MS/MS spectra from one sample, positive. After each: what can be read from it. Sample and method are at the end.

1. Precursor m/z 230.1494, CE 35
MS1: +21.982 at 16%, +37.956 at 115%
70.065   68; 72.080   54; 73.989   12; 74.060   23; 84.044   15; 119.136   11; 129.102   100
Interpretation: C10H20N3O3+; most likely C10H19N3O3 as [M+H]+. No structure assigned. Likely class: Carboxylic acids and derivatives. (p = 0.73). Retention 8.2 min.
Peak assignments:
129.102 C6H13N2O+
84.044 C4H6NO+
74.060 C3H8NO+
72.080 C4H10N+
70.065 C4H8N+

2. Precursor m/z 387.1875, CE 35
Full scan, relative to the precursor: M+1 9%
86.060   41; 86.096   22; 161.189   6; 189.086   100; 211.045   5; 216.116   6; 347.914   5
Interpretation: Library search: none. Ranked ion formulas (unconfirmed): C19H28N2NaO5+ (score 0.11, explains 77%). Retention 8.1 min.

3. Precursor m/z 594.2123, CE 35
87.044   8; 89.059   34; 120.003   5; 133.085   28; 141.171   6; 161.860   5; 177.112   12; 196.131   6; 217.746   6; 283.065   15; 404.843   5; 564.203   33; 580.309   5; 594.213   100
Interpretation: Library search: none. No formula scored well. The spectrum may be mixed. Retention 7.7 min.

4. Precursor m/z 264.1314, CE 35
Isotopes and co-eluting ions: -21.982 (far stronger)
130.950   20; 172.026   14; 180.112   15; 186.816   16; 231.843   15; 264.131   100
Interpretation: The ion is C11H19N3NaO3+. Another ion of the same compound would help confirm this. Retention 8.2 min.

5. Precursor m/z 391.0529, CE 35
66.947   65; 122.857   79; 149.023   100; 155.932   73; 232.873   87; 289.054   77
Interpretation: Likely inorganic or metal-containing ion. (p = 0.65). Retention 8.0 min.

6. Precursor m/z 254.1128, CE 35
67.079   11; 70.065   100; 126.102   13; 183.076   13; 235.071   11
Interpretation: C11H16N3O4+; most likely C11H15N3O4 as [M+H]+. No structure assigned. (p = 0.76). Retention 8.3 min.
Peak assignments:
183.076 C8H11N2O3+ (C3H5NO lost)
126.102 C6H12N3+
70.065 C4H8N+

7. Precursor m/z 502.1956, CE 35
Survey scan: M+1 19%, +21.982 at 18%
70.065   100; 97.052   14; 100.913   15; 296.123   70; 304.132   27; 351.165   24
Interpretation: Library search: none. Ranked ion formulas (unconfirmed): C28H28N3O6+ (score 0.21, explains 89%). Retention 8.3 min.

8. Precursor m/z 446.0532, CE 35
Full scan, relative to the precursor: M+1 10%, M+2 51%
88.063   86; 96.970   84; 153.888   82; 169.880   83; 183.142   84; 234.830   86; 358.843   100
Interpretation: Likely inorganic or metal-containing ion. (p = 0.65). Retention 7.9 min.

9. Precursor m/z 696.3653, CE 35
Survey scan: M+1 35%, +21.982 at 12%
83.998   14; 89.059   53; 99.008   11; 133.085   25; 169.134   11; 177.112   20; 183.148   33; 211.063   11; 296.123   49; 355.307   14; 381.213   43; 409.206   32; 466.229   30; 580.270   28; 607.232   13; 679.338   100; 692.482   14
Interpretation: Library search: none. No formula scored well. Precursor loses NH3 to 679.338. Retention 8.1 min.

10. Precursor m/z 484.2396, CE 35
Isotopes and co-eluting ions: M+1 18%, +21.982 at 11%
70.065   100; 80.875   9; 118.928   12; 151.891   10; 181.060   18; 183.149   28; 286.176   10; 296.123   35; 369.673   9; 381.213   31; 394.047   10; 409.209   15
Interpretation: C21H34N5O8+; most likely C21H33N5O8 as [M+H]+. No structure assigned. (p = 0.80). Retention 7.9 min.
Peak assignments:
296.123 C13H18N3O5+
183.149 C10H19N2O+
181.060 C8H9N2O3+
70.065 C4H8N+

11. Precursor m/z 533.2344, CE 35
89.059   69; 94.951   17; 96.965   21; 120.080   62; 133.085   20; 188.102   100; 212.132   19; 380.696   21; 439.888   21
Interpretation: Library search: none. No formula scored well. The spectrum may be mixed. Retention 8.1 min.

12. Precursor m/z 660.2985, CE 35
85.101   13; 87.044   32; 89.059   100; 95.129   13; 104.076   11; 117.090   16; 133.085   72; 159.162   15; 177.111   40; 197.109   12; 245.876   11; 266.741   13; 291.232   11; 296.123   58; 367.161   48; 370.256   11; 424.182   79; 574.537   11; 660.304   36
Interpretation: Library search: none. No formula scored well. The spectrum may be mixed. Retention 7.8 min.

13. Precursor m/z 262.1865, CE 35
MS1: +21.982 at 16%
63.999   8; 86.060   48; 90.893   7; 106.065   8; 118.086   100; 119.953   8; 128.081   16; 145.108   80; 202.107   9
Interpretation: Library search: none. No formula scored well. Retention 8.1 min.

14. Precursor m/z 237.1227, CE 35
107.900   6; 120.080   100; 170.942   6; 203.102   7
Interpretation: C12H17N2O3+; most likely C12H16N2O3 as [M+H]+. No structure assigned. (p = 0.86). Retention 8.0 min.
Peak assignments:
120.080 C8H10N+

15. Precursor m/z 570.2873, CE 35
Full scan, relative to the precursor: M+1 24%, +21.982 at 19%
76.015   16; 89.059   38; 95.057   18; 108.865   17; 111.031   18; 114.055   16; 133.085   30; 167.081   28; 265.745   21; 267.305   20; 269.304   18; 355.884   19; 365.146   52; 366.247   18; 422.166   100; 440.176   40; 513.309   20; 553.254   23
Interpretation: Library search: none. No formula scored well. Retention 8.1 min.

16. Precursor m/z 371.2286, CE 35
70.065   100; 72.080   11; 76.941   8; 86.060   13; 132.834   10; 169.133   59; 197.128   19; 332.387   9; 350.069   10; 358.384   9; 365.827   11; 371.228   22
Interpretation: C17H31N4O5+; most likely C17H30N4O5 as [M+H]+. No structure assigned. Likely class: Polypeptides. A better scan would help confirm this. (p = 0.85) The spectrum may be mixed. Retention 8.1 min.
Peak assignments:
371.228 C17H31N4O5+ precursor
197.128 C10H17N2O2+
169.133 C9H17N2O+
86.060 C4H8NO+
72.080 C4H10N+
70.065 C4H8N+
Possible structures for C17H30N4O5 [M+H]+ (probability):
CC(C)C(NC(=O)C1CCCN1C(=O)C(NC(=O)CN)C(C)C)C(=O)O (in silico) (0.17)
not listed (0.83)

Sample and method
Species: Homo sapiens
MS platform: Obitrap ID-X Tribrid
Decomposition stage: Skeletonised
Clinical group: deceased body donor
Time: 790 days post-mortem
Material: tibial bone
Method: HILIC, positive ESI, metabolomics
Data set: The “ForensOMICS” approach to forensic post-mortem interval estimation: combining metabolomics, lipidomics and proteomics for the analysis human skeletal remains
